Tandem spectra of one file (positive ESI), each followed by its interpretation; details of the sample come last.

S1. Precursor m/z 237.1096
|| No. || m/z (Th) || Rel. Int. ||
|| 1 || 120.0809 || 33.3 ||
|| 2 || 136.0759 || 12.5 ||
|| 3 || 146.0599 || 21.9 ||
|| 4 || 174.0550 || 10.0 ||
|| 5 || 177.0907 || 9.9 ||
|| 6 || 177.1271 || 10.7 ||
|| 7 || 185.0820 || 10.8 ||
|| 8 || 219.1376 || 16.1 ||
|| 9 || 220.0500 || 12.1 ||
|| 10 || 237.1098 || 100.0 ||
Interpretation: Low-mass fragments fit 120.0809 C8H10N+. Possible markers: 120.0809 (phenylalanine immonium). RT 0.8 min.

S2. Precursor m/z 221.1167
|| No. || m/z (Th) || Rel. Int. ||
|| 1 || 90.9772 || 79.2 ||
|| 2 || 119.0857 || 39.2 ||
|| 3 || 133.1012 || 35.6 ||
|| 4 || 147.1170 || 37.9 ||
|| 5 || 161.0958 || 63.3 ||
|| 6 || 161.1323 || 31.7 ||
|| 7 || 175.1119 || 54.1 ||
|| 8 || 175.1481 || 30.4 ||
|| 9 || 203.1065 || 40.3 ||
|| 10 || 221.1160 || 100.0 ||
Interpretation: Losses from the precursor: H2O to 203.1065, CH2O2 to 175.1119, C2H4O2 to 161.0958, C2H2O3 to 147.1170. Low-mass fragments fit 161.1323 C12H17+, 147.1170 C11H15+, 133.1012 C10H13+, 119.0857 C9H11+. RT 2.2 min.

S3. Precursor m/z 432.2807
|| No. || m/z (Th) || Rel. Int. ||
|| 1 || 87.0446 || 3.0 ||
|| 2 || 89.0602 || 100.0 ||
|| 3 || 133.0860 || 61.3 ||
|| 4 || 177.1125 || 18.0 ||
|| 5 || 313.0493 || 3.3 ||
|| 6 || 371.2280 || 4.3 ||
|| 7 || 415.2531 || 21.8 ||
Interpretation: [M+NH4]+ of C18H38O10, probably Nonaethylene glycol, OCCOCCOCCOCCOCCOCCOCCOCCOCCO. Estimated probability 0.88. RT 3.0 min.
Fragment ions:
  89.0602 C4H9O2+ (piece *CCOCCO)
  133.0860 C6H13O3+ (piece *CCOCCOCCO)
  177.1125 C8H17O4+ (piece *CCOCCOCCOCCO)
  371.2280 C16H35O9+ (piece *OCCOCCOCCOCCOCCOCCOCCOCCO)
  415.2531 C18H39O10+ (loss of NH3)
Structure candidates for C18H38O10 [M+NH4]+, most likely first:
  Nonaethylene glycol, OCCOCCOCCOCCOCCOCCOCCOCCOCCO: 88%
  something else: 12%

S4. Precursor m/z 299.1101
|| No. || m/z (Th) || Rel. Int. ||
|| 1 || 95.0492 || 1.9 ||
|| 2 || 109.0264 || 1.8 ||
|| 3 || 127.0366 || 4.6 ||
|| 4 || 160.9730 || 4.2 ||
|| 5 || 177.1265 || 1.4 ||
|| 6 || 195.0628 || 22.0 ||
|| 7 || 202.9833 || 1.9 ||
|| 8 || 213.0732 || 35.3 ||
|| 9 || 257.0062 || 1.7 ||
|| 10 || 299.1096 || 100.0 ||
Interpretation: [M+Na]+ of C12H20O7; best candidate, uncertain: 3R-[3R-(3R-Hydroxybutyryloxy)-butyryloxy)buteric acid, CC(O)CC(=O)OC(C)CC(=O)OC(C)CC(=O)O. Estimated probability 0.69. RT 3.6 min.
Fragment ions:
  95.0492 C6H7O+
  109.0264 C4H6NaO2+
  127.0366 C4H8NaO3+
  195.0628 C8H12NaO4+
  213.0732 C8H14NaO5+ (loss of C4H6O2)
  299.1096 C12H20NaO7+ precursor
Structure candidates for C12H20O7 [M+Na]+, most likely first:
  3R-[3R-(3R-Hydroxybutyryloxy)-butyryloxy)buteric acid, CC(O)CC(=O)OC(C)CC(=O)OC(C)CC(=O)O: 69%
  something else: 31%

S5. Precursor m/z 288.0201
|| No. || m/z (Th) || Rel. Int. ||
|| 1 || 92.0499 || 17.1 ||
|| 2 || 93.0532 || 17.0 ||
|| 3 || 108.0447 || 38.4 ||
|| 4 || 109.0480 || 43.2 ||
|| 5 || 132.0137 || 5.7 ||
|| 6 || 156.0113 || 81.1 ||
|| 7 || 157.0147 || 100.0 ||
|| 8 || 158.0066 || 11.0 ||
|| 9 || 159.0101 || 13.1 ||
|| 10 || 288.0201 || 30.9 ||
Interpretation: Composition C10H11ClN3O3S+; not identified further. Estimated probability 0.94. RT 3.8 min.
Fragment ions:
  92.0499 C6H6N+
  108.0447 C6H6NO+
  156.0113 C6H6NO2S+
  159.0101 C4H5N3O2S+•
  288.0201 C10H11ClN3O3S+ precursor

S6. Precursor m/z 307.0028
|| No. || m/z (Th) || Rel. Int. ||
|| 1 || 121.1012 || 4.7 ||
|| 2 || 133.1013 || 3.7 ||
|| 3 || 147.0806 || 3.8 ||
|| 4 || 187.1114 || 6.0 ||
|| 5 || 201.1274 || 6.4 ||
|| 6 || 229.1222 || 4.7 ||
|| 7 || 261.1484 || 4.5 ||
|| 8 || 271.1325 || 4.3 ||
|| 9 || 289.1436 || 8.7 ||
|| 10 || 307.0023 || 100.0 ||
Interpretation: Composition C10H9ClN4NaO2S+; not identified further. This ion alone may not settle the call. RT 3.8 min.

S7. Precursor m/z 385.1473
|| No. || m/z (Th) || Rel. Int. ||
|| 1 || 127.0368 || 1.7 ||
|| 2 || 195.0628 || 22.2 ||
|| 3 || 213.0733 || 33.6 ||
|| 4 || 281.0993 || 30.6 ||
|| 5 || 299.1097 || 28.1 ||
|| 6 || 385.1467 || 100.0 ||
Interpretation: [M+Na]+ of C16H26O9, probably CC(O)CC(=O)OC(C)CC(=O)OC(C)CC(=O)OC(C)CC(=O)O. Estimated probability 0.78. RT 4.2 min.
Fragment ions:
  127.0368 C4H8NaO3+
  195.0628 C8H12NaO4+
  213.0733 C8H14NaO5+
  281.0993 C12H18NaO6+
  299.1097 C12H20NaO7+ (loss of C4H6O2)
  385.1467 C16H26NaO9+ precursor
Structure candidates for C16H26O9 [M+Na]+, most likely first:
  CC(O)CC(=O)OC(C)CC(=O)OC(C)CC(=O)OC(C)CC(=O)O: 78%
  something else: 22%

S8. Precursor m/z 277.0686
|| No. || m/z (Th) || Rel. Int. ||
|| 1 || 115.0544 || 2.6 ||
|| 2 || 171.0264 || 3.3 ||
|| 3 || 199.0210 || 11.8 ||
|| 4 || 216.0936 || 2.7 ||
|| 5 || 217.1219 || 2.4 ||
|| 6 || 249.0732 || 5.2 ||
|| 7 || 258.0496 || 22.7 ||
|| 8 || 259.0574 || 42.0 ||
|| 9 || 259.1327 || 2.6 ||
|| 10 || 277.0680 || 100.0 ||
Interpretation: Losses from the precursor: CO to 249.0732, C6H6 to 199.0210. Low-mass fragments fit 115.0544 C9H7+. Tentative formulas, best first: C18H13OS+, score 0.38; C12H14NaO6+, score 0.26. RT 4.6 min.

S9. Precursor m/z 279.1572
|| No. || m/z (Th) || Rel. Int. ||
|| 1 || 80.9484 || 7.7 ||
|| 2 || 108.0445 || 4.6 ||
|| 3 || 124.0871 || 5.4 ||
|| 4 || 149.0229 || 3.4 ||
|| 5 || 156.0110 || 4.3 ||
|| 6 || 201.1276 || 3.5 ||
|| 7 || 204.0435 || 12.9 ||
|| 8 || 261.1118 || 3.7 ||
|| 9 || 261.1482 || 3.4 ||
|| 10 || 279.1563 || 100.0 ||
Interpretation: Losses from the precursor: H2O to 261.1482. Low-mass fragments fit 124.0871 C6H10N3+. RT 4.6 min.

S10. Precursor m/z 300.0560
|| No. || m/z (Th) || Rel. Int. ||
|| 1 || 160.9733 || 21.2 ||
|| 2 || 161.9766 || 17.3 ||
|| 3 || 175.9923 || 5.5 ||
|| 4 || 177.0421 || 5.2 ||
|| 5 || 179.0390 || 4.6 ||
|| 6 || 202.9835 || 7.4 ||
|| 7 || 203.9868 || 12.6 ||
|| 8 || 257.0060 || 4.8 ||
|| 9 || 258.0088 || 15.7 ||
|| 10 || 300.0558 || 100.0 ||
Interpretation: Losses from the precursor: C3H6 to 258.0088. RT 4.6 min.

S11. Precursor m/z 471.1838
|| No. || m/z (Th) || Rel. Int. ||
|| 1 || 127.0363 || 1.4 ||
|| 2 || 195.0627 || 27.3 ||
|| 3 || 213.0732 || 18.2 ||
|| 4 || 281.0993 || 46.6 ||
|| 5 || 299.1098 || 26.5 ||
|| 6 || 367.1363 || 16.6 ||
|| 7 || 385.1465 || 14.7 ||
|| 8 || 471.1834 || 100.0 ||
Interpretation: [M+Na]+ of C20H32O11, probably CC(O)CC(=O)OC(C)CC(=O)OC(C)CC(=O)OC(C)CC(=O)OC(C)CC(=O)O. Likely class: Carboxylic acids and derivatives. Estimated probability 0.78. RT 4.7 min.
Fragment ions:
  195.0627 C8H12NaO4+
  213.0732 C8H14NaO5+
  281.0993 C12H18NaO6+
  299.1098 C12H20NaO7+
  367.1363 C16H24NaO8+
  385.1465 C16H26NaO9+ (loss of C4H6O2)
  471.1834 C20H32NaO11+ precursor
Structure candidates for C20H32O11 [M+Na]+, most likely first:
  CC(O)CC(=O)OC(C)CC(=O)OC(C)CC(=O)OC(C)CC(=O)OC(C)CC(=O)O: 78%
  something else: 22%

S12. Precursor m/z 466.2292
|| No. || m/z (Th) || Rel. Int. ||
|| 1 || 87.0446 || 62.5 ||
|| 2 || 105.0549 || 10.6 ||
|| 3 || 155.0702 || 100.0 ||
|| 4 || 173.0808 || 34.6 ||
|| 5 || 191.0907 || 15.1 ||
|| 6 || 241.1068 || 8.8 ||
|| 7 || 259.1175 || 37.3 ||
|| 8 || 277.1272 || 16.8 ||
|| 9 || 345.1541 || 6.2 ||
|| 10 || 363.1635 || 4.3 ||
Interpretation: [M+NH4]+ of C20H32O11, probably CC(O)CC(=O)OC(C)CC(=O)OC(C)CC(=O)OC(C)CC(=O)OC(C)CC(=O)O. Estimated probability 0.74. RT 4.7 min.
Fragment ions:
  87.0446 C4H7O2+
  105.0549 C4H9O3+
  155.0702 C8H11O3+
  173.0808 C8H13O4+
  241.1068 C12H17O5+
  259.1175 C12H19O6+
  345.1541 C16H25O8+
Structure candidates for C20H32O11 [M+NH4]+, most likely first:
  CC(O)CC(=O)OC(C)CC(=O)OC(C)CC(=O)OC(C)CC(=O)OC(C)CC(=O)O: 74%
  something else: 26%

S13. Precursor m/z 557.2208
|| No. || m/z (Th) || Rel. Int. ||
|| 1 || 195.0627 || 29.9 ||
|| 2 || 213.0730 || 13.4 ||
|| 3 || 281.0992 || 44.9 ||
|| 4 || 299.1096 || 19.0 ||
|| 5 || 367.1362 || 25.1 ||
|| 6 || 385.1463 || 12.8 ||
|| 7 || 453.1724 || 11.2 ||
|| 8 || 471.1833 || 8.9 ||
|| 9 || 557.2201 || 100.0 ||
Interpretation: [M+Na]+ of C24H38O13, probably CC(O)CC(=O)OC(C)CC(=O)OC(C)CC(=O)OC(C)CC(=O)OC(C)CC(=O)OC(C)CC(=O)O. Estimated probability 0.79. RT 5.1 min.
Fragment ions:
  195.0627 C8H12NaO4+
  213.0730 C8H14NaO5+
  281.0992 C12H18NaO6+
  299.1096 C12H20NaO7+
  367.1362 C16H24NaO8+
  385.1463 C16H26NaO9+
  453.1724 C20H30NaO10+
  471.1833 C20H32NaO11+ (loss of C4H6O2)
  557.2201 C24H38NaO13+ precursor
Structure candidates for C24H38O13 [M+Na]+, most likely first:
  CC(O)CC(=O)OC(C)CC(=O)OC(C)CC(=O)OC(C)CC(=O)OC(C)CC(=O)OC(C)CC(=O)O: 79%
  something else: 21%

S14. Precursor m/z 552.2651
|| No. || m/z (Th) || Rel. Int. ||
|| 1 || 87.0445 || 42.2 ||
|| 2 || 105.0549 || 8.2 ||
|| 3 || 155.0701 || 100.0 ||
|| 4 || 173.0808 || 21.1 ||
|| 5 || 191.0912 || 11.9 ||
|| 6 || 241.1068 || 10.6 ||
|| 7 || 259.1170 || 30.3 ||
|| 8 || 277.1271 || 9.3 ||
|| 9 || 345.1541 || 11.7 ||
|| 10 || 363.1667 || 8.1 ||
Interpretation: [M+NH4]+ of C24H38O13, probably CC(O)CC(=O)OC(C)CC(=O)OC(C)CC(=O)OC(C)CC(=O)OC(C)CC(=O)OC(C)CC(=O)O. Likely class: Carboxylic acids and derivatives. Estimated probability 0.76. RT 5.1 min.
Fragment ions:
  87.0445 C4H7O2+
  105.0549 C4H9O3+
  155.0701 C8H11O3+
  173.0808 C8H13O4+
  191.0912 C8H15O5+
  241.1068 C12H17O5+
  259.1170 C12H19O6+
  345.1541 C16H25O8+
  363.1667 C16H27O9+
Structure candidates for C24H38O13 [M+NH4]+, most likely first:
  CC(O)CC(=O)OC(C)CC(=O)OC(C)CC(=O)OC(C)CC(=O)OC(C)CC(=O)OC(C)CC(=O)O: 76%
  something else: 24%

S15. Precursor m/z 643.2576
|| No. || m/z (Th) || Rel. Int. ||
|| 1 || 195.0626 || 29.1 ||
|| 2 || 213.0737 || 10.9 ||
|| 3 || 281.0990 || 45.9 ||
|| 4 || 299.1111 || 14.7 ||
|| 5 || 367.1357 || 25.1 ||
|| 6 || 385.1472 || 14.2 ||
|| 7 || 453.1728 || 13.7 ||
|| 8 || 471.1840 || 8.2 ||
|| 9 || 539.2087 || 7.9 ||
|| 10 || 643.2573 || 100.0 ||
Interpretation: [M+Na]+ of C28H44O15, probably CC(O)CC(=O)OC(C)CC(=O)OC(C)CC(=O)OC(C)CC(=O)OC(C)CC(=O)OC(C)CC(=O)OC(C)CC(=O)O. Estimated probability 0.79. RT 5.3 min.
Fragment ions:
  195.0626 C8H12NaO4+
  213.0737 C8H14NaO5+
  281.0990 C12H18NaO6+
  299.1111 C12H20NaO7+
  367.1357 C16H24NaO8+
  385.1472 C16H26NaO9+
  453.1728 C20H30NaO10+
  471.1840 C20H32NaO11+
  539.2087 C24H36NaO12+
  643.2573 C28H44NaO15+ precursor
Structure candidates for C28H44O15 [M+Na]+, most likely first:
  CC(O)CC(=O)OC(C)CC(=O)OC(C)CC(=O)OC(C)CC(=O)OC(C)CC(=O)OC(C)CC(=O)OC(C)CC(=O)O: 79%
  something else: 21%

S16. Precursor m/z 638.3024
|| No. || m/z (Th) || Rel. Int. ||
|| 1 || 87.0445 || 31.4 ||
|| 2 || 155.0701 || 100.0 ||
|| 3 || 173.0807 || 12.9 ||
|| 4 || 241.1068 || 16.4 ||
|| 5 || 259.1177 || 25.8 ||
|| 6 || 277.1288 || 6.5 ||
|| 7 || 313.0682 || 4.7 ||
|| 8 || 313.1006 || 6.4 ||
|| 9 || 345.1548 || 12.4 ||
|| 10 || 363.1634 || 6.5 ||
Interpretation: [M+NH4]+ of C28H44O15, probably CC(O)CC(=O)OC(C)CC(=O)OC(C)CC(=O)OC(C)CC(=O)OC(C)CC(=O)OC(C)CC(=O)OC(C)CC(=O)O. Estimated probability 0.75. RT 5.3 min.
Fragment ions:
  87.0445 C4H7O2+
  155.0701 C8H11O3+
  173.0807 C8H13O4+
  241.1068 C12H17O5+
  259.1177 C12H19O6+
  277.1288 C12H21O7+
  345.1548 C16H25O8+
Structure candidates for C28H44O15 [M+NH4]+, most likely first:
  CC(O)CC(=O)OC(C)CC(=O)OC(C)CC(=O)OC(C)CC(=O)OC(C)CC(=O)OC(C)CC(=O)OC(C)CC(=O)O: 75%
  something else: 25%

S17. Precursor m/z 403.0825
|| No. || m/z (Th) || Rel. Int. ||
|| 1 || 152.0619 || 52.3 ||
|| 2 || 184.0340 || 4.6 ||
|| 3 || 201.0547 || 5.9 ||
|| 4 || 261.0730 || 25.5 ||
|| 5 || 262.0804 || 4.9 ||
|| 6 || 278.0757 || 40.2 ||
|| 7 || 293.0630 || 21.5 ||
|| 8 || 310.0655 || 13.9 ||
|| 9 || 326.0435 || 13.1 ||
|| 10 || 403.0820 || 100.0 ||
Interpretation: Ion C24H19O2S2+, likely [M+H]+ of C24H18O2S2; structure open. Estimated probability 0.74. RT 5.4 min.
Fragment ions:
  152.0619 C12H8+•
  261.0730 C18H13S+
  278.0757 C18H14OS+•
  293.0630 C18H13O2S+
  326.0435 C18H14O2S2+•
  403.0820 C24H19O2S2+ precursor
Structure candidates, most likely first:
  1-(benzenesulfinyl)-4-[4-(benzenesulfinyl)phenyl]benzene, O=S(c1ccccc1)c1ccc(-c2ccc(S(=O)c3ccccc3)cc2)cc1 as [M+H]+: 44%
  O=S(c1ccccc1)c1ccc([S+](=O)(c2ccccc2)c2ccccc2)cc1 as [M]+ (in silico): 4%
  something else: 52%

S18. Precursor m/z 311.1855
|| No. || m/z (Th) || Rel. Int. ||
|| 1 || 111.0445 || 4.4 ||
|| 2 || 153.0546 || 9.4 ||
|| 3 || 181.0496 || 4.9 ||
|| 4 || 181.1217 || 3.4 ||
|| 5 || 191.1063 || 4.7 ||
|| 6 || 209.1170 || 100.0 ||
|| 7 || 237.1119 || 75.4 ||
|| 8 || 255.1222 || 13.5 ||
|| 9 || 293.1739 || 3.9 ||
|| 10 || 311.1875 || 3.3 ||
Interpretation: Ion C17H27O5+, likely [M+H]+ of C17H26O5; structure open. Estimated probability 0.83. RT 5.5 min.
Fragment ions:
  111.0445 C6H7O2+
  153.0546 C8H9O3+
  181.0496 C9H9O4+
  191.1063 C12H15O2+
  209.1170 C12H17O3+
  237.1119 C13H17O4+ (loss of C4H10O)
  255.1222 C13H19O5+ (loss of C4H8)
  311.1875 C17H27O5+ precursor

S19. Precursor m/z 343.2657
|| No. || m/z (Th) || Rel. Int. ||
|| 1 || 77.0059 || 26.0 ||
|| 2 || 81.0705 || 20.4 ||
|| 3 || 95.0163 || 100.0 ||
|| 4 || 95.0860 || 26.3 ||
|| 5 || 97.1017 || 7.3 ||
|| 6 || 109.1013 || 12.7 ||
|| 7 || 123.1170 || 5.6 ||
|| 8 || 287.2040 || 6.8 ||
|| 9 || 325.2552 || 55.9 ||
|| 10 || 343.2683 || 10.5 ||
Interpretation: Ion C20H39O2S+, likely [M+H]+ of C20H38O2S; structure open. Estimated probability 0.75. RT 5.6 min.
Fragment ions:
  77.0059 C2H5OS+
  81.0705 C6H9+
  95.0163 C2H7O2S+
  95.0860 C7H11+
  97.1017 C7H13+
  109.1013 C8H13+
  123.1170 C9H15+
  287.2040 C16H31O2S+ (loss of C4H8)
  325.2552 C20H37OS+ (loss of H2O)
  343.2683 C20H39O2S+ precursor
Structure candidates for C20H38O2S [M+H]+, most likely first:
  CCCCCC=CCC=CCCCCCCCCS(=O)CCO (in silico): 18%
  something else: 82%

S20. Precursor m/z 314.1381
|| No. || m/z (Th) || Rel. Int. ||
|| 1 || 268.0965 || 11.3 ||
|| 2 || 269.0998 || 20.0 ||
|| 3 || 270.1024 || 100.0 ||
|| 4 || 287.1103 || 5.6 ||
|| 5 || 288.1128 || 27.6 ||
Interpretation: Composition C18H20NO4+; not identified further. Some main peaks are unassigned, so the spectrum may be mixed. RT 5.6 min.

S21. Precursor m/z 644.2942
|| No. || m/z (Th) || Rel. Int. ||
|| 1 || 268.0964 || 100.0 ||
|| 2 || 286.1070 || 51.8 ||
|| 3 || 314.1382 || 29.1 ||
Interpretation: [2M+NH4]+ of C18H19NO4; best candidate, uncertain: Coumarin 314, CCOC(=O)c1cc2cc3c4c(c2oc1=O)CCCN4CCC3. This ion alone may not settle the call. Estimated probability 0.67. RT 5.6 min.
Fragment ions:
  268.0964 C16H14NO3+
  286.1070 C16H16NO4+
  314.1382 C18H20NO4+

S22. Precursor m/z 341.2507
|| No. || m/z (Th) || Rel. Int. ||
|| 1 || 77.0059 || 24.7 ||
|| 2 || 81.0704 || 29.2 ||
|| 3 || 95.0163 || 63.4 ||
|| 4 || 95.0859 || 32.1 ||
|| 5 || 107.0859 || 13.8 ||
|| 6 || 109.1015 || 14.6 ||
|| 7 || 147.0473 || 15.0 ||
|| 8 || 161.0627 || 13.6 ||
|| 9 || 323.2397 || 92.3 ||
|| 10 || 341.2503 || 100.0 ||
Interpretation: Tentative formulas, best first: C20H37O2S+, score 0.67. Under C20H37O2S+: fragments: 323.2397 C20H35OS+, 161.0627 C7H13O2S+, 147.0473 C6H11O2S+, 109.1015 C8H13+, 107.0859 C8H11+, 95.0859 C7H11+, 95.0163 C2H7O2S+, 81.0704 C6H9+, 77.0059 C2H5OS+. RT 5.7 min.

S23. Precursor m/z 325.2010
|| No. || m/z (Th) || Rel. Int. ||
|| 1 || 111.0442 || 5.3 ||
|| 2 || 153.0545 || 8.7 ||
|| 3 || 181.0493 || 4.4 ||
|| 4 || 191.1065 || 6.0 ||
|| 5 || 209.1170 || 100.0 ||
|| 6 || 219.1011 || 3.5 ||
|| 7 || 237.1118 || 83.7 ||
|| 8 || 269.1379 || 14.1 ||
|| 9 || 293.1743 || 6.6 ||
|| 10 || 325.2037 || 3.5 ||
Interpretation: Ion C18H29O5+, likely [M+H]+ of C18H28O5; structure open. Estimated probability 0.84. RT 5.8 min.
Fragment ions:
  111.0442 C6H7O2+
  153.0545 C8H9O3+
  181.0493 C9H9O4+
  191.1065 C12H15O2+
  209.1170 C12H17O3+
  237.1118 C13H17O4+ (loss of C5H12O)
  269.1379 C14H21O5+ (loss of C4H8)
  293.1743 C17H25O4+ (loss of CH4O)
  325.2037 C18H29O5+ precursor

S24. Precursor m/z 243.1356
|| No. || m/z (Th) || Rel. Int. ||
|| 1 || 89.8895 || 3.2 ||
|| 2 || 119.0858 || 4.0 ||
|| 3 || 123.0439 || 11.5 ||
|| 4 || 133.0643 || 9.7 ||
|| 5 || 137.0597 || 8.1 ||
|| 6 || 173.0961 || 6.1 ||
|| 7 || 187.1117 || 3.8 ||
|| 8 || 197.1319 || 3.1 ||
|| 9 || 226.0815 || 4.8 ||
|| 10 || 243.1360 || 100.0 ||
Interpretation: Best ion formula, uncertain: C14H20NaO2+. Estimated probability 0.82. RT 5.8 min.
Fragment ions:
  119.0858 C9H11+
  123.0439 C7H7O2+
  133.0643 C9H9O+
  137.0597 C8H9O2+
  173.0961 C12H13O+ (loss of C2H7NaO)
  187.1117 C13H15O+ (loss of CH5NaO)
  243.1360 C14H20NaO2+ precursor

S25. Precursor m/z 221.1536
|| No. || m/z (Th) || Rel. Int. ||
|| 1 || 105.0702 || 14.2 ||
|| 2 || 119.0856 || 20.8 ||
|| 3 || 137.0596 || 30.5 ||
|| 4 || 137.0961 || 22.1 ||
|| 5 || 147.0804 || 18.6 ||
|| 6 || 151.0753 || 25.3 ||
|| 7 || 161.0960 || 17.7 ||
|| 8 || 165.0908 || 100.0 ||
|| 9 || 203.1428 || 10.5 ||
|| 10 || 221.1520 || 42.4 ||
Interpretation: [M+H]+ of C14H20O2; best candidate, uncertain: 2,6-Di-tert-butyl-1,4-benzoquinone, CC(C)(C)C1=CC(=O)C=C(C(C)(C)C)C1=O. Estimated probability 0.61. RT 5.8 min.
Fragment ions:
  105.0702 C8H9+
  119.0856 C9H11+
  137.0596 C8H9O2+ (loss of C6H12)
  137.0961 C9H13O+ (loss of C5H8O)
  147.0804 C10H11O+ (loss of C4H10O)
  151.0753 C9H11O2+ (loss of C5H10)
  161.0960 C11H13O+ (loss of C3H8O)
  165.0908 C10H13O2+ (loss of C4H8)
  203.1428 C14H19O+ (loss of H2O)
  221.1520 C14H21O2+ precursor
Structure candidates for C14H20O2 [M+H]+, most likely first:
  2,6-Di-tert-butyl-1,4-benzoquinone, CC(C)(C)C1=CC(=O)C=C(C(C)(C)C)C1=O: 61%
  CC(C)(C)C1=CC(=O)C(C(C)(C)C)=CC1=O: 7%
  2,2,5,7,8-Pentamethyl-6-chromanol, Cc1c(C)c2c(c(C)c1O)CCC(C)(C)O2: 6%
  2,6-di(butan-2-yl)cyclohexa-2,5-diene-1,4-dione, CCC(C)C1=CC(=O)C=C(C(C)CC)C1=O: 4%
  something else: 22%

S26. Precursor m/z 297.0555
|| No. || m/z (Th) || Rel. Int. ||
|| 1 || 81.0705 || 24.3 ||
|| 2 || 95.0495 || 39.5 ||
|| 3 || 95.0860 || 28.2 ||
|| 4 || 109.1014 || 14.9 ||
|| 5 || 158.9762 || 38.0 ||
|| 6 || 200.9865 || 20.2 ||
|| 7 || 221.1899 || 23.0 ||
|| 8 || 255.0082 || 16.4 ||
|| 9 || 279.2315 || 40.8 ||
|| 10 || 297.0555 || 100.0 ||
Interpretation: Composition C14H15Cl2N2O+; not identified further. Estimated probability 1.00. RT 5.9 min.
Fragment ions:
  81.0705 C6H9+
  95.0495 C6H7O+
  95.0860 C7H11+
  109.1014 C8H13+
  158.9762 C7H5Cl2+
  200.9865 C9H7Cl2O+ (loss of C5H8N2)
  255.0082 C11H9Cl2N2O+ (loss of C3H6)
  297.0555 C14H15Cl2N2O+ precursor

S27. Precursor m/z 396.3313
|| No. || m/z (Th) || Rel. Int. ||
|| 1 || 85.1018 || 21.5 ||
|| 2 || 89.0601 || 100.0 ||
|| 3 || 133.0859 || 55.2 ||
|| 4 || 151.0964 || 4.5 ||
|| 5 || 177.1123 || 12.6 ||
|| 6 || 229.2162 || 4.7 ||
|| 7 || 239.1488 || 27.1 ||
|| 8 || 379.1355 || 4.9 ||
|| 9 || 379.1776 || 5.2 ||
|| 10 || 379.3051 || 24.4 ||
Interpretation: Tentatively 2-[2-[2-[2-(2-decoxyethoxy)ethoxy]ethoxy]ethoxy]ethanol, CCCCCCCCCCOCCOCCOCCOCCOCCO or a related isomer (C20H42O6, [M+NH4]+). Estimated probability 0.50. RT 5.9 min.
Fragment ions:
  85.1018 C6H13+
  89.0601 C4H9O2+
  133.0859 C6H13O3+
  151.0964 C6H15O4+
  177.1123 C8H17O4+
  239.1488 C10H23O6+
  379.3051 C20H43O6+ (loss of NH3)
Structure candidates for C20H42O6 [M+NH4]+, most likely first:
  2-[2-[2-[2-(2-decoxyethoxy)ethoxy]ethoxy]ethoxy]ethanol, CCCCCCCCCCOCCOCCOCCOCCOCCO: 50%
  CCCCC(C)CCCCOCCOCCOCCOCCOCCO: 6%
  CCCCCCC(C)CCOCCOCCOCCOCCOCCO: 5%
  CC(C)CCCCCCCOCCOCCOCCOCCOCCO: 4%
  CCCCCC(C)CCCOCCOCCOCCOCCOCCO: 4%
  something else: 31%

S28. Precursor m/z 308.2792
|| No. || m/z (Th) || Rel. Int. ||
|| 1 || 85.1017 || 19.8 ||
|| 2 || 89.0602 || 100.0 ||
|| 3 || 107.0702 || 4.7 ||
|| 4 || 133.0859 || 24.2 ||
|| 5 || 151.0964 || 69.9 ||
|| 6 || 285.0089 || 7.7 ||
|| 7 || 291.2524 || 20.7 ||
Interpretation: Tentatively 2-[2-(2-decoxyethoxy)ethoxy]ethanol, CCCCCCCCCCOCCOCCOCCO or a related isomer (C16H34O4, [M+NH4]+). Estimated probability 0.56. RT 6.0 min.
Fragment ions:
  85.1017 C6H13+
  107.0702 C4H11O3+
  151.0964 C6H15O4+
  291.2524 C16H35O4+ (loss of NH3)
Structure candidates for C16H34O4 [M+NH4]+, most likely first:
  2-[2-(2-decoxyethoxy)ethoxy]ethanol, CCCCCCCCCCOCCOCCOCCO: 56%
  2-[2-[2-(8-methylnonoxy)ethoxy]ethoxy]ethanol, CC(C)CCCCCCCOCCOCCOCCO: 11%
  something else: 33%

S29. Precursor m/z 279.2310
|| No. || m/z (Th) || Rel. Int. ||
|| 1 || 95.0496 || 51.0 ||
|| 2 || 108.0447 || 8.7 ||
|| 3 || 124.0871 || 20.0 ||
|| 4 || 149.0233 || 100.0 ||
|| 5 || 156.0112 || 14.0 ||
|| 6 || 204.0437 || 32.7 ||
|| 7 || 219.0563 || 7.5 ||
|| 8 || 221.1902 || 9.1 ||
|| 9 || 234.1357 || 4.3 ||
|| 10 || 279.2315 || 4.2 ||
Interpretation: Best ion formula, uncertain: C18H31O2+. Some main peaks are unassigned, so the spectrum may be mixed. RT 6.0 min.

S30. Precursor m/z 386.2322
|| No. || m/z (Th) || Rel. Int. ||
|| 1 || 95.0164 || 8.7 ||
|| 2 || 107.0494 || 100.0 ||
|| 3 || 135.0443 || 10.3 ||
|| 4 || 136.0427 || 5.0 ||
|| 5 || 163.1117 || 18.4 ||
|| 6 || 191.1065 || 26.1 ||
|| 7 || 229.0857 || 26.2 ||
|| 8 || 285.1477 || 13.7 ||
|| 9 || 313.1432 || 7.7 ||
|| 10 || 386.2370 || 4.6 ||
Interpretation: Ion C23H32NO4+, likely [M+NH4]+ of C23H28O4; structure open. Estimated probability 0.90. RT 6.0 min.
Fragment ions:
  107.0494 C7H7O+
  135.0443 C8H7O2+
  163.1117 C11H15O+
  191.1065 C12H15O2+
  229.0857 C14H13O3+
  313.1432 C19H21O4+ (loss of C4H11N)
  386.2370 C23H32NO4+ precursor
Structure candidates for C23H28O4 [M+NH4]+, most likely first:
  CC(C)(C)c1cc(C=O)cc(Cc2cc(C=O)cc(C(C)(C)C)c2O)c1O: 12%
  CC(C)(C)c1cc(Cc2ccc(OC=O)c(C(C)(C)C)c2)ccc1OC=O (in silico): 3%
  something else: 85%

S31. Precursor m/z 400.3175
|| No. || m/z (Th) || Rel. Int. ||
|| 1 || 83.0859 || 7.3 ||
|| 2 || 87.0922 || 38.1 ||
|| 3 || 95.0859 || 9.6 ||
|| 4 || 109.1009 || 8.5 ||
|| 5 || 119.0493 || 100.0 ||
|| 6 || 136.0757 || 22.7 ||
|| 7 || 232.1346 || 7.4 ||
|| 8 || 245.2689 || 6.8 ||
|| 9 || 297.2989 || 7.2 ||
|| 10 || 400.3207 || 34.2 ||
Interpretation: Tentative formulas, best first: C21H42N3O4+, score 0.65. The first would be C21H41N3O4 as [M+H]+. Under C21H42N3O4+: assigned ions: 136.0757 C8H10NO+, 119.0493 C8H7O+, 109.1009 C8H13+, 95.0859 C7H11+, 87.0922 C4H11N2+, 83.0859 C6H11+. RT 6.1 min.

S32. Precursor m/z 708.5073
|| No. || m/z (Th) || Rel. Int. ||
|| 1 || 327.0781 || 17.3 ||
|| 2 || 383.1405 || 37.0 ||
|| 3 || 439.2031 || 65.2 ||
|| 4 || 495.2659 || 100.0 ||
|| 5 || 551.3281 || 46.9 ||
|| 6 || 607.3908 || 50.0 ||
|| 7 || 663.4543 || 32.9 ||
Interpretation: Tentative formulas, best first: C37H76NO7P2+, score 0.22. RT 6.2 min.

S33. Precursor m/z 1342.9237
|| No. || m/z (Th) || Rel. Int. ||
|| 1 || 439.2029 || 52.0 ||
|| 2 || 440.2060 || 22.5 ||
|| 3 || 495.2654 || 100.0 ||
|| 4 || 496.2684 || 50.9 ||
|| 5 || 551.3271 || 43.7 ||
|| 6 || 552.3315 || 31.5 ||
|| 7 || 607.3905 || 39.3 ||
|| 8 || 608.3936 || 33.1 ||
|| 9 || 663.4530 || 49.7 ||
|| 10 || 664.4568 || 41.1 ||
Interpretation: Composition C84H130NO8P2+; not identified further. This ion alone may not settle the call. RT 6.2 min.

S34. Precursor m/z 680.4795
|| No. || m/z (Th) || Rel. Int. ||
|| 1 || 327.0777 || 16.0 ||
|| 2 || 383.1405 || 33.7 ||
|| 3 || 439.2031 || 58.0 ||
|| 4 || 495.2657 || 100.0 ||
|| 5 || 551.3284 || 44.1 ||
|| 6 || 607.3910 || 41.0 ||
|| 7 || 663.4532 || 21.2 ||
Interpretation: [M+NH4]+ of C42H63O4P, probably Tris(2,4-di-tert-butylphenyl)phosphate, CC(C)(C)c1ccc(OP(=O)(Oc2ccc(C(C)(C)C)cc2C(C)(C)C)Oc2ccc(C(C)(C)C)cc2C(C)(C)C)c(C(C)(C)C)c1. Estimated probability 0.84. RT 6.4 min.
Fragment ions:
  327.0777 C18H16O4P+
  383.1405 C22H24O4P+
  439.2031 C26H32O4P+
  495.2657 C30H40O4P+
  551.3284 C34H48O4P+
  607.3910 C38H56O4P+ (loss of C4H11N)
  663.4532 C42H64O4P+ (loss of NH3)
Structure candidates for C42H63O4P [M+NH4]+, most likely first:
  Tris(2,4-di-tert-butylphenyl)phosphate, CC(C)(C)c1ccc(OP(=O)(Oc2ccc(C(C)(C)C)cc2C(C)(C)C)Oc2ccc(C(C)(C)C)cc2C(C)(C)C)c(C(C)(C)C)c1: 84%
  something else: 16%

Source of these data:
Mass spectrometer: Q Exactive
Preparation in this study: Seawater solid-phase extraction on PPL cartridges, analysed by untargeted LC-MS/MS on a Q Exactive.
Method: after instrument restart
Run type: pooled QC
Dataset: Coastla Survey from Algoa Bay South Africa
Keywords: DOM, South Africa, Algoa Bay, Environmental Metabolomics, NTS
